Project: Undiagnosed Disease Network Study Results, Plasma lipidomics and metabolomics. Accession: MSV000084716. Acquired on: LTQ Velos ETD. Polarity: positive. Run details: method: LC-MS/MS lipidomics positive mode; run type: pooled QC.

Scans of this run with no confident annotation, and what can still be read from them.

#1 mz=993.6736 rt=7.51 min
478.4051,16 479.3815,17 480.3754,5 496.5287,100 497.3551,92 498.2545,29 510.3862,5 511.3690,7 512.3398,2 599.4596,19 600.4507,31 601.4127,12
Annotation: Ion formula probably C48H101N2O14P2+. The selected precursor is its M+2 isotope peak.

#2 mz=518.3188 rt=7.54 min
104.1068,40 [C5H14NO+] 146.9818,7 [C2H5NaO4P+] 313.2737,4 [C19H37O3+] 459.2479,100 [C21H41NaO7P+ loss of C3H9N] 518.3212,10 [C24H50NNaO7P+ (precursor)]
Annotation: Likely the lipid LPC 16:0 (C24H50NO7P, [M+Na]+).

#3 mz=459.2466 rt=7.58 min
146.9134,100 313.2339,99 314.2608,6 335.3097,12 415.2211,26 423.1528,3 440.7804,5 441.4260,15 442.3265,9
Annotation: Ion formula probably C21H41NaO7P+. A better scan would help confirm this.
